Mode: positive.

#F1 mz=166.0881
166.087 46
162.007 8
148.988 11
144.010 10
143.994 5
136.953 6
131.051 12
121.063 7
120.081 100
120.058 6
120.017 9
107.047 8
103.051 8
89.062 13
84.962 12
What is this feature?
Losses from the precursor: H2O + NH3 to 131.051. tR 0.6 min.

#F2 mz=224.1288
224.125 26 precursor
190.957 7
181.939 5
174.990 7
166.053 18
165.054 100 C9H9O3+ loss of C3H9N
161.967 6
141.955 13
122.029 6
121.031 15
115.980 7
97.965 11
93.070 8 C7H9+
Identity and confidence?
The ion is C12H18NO3+. A better scan would help confirm this. tR 1.0 min.

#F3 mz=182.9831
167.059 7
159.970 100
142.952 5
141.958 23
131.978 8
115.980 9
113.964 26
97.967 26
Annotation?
Reads as inorganic or metal-containing ion. tR 1.2 min.

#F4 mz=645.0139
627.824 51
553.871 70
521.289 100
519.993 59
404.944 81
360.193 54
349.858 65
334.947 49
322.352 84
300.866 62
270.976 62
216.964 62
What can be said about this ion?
Reads as inorganic or metal-containing ion. tR 1.3 min.

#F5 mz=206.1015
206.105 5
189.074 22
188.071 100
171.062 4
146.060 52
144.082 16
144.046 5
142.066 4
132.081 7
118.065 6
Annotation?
Small ions: 132.081 C9H10N+. tR 1.4 min.

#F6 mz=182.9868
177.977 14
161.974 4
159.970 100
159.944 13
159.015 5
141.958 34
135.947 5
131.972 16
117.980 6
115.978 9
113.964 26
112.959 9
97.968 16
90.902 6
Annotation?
Reads as inorganic or metal-containing ion. tR 1.5 min.

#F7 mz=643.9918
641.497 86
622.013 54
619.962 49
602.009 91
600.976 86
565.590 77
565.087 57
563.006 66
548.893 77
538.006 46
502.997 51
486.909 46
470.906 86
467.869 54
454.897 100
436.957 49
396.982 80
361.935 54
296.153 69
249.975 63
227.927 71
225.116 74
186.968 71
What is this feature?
Reads as inorganic or metal-containing ion. tR 1.8 min.

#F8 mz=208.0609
208.060 39 precursor
196.087 5
190.052 31
163.060 8
162.055 100 C9H8NO2+ loss of CH2O2
119.000 5
Identity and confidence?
Likely formula C10H9NO4 ([M+H]+, ion C10H10NO4+). A better scan would help confirm this. tR 2.0 min.

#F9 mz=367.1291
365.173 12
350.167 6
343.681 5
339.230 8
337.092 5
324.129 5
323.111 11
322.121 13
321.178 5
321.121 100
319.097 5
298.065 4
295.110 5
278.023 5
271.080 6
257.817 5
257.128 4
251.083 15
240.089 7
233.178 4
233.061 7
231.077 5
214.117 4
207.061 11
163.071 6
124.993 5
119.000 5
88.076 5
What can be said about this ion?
Tentative composition C20H19N2O5+. A better scan would help confirm this. tR 2.1 min.

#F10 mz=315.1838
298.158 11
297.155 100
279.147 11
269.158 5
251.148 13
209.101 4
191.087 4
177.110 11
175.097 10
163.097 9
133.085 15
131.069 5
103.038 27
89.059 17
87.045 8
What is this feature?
Reads as magnesium adduct ion (MgC15H31O3S+). tR 2.1 min.

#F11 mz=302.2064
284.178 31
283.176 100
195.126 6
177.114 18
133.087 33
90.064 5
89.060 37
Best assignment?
Reads as magnesium adduct ion (MgC16H31O2Na+). tR 2.1 min.

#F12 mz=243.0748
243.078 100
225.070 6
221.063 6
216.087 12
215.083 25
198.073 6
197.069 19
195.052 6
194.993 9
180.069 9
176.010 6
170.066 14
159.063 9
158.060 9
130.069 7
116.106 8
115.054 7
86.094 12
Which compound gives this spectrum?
Losses from the precursor: CH2O2 to 197.069. Small ions: 115.054 C9H7+. tR 2.1 min.

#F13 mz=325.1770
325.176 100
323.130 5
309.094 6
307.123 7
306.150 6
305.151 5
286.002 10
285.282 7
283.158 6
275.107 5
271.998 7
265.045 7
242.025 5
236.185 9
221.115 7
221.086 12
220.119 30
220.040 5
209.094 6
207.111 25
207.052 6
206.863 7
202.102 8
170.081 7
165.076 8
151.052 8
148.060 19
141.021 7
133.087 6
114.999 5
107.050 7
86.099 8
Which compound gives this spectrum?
Tentative composition C16H25N2O5+. A better scan would help confirm this. tR 2.2 min.

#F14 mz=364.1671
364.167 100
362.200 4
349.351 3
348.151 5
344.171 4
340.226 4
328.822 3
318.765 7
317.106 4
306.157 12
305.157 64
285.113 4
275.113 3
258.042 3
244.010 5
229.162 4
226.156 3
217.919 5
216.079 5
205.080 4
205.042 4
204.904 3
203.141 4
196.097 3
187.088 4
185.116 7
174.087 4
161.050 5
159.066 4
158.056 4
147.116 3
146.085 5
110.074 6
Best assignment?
Tentative composition C21H22N3O3+. A better scan would help confirm this. tR 2.4 min.

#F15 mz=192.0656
192.067 32 precursor
174.057 32
167.982 7
147.067 13 C9H9NO+•
146.059 100 C9H8NO+ loss of CH2O2
132.041 5
128.048 6
75.025 6
Best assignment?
[M+H]+ of C10H9NO3; best candidate, uncertain: (2-oxo-2,3-dihydro-1H-indol-3-yl)acetic acid, O=C(O)CC1C(O)=Nc2ccccc21. A better scan would help confirm this. tR 2.4 min.
Ranked candidates for C10H9NO3 [M+H]+: (2-oxo-2,3-dihydro-1H-indol-3-yl)acetic acid, O=C(O)CC1C(O)=Nc2ccccc21, p=0.56; 5-hydroxyindole-3-acetic acid, O=C(O)Cc1c[nH]c2ccc(O)cc12, p=0.04; something else, p=0.40

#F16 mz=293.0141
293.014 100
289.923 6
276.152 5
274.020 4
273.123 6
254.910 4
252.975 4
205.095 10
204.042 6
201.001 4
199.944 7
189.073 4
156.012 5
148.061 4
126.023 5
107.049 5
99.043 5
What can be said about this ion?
Tentative composition C9H10N4NaO2S2+. A better scan would help confirm this. tR 2.5 min.

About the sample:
Sample origin: Homo sapiens
Mass spectrometer: maXis impact HD
Extract: 90% ethanol-water
Method: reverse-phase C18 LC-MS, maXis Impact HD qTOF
Material: stool (fecal swab)
Data set: American Gut Phase 1 - Metabolomics
Keywords: human, stool, fecal, metabolome
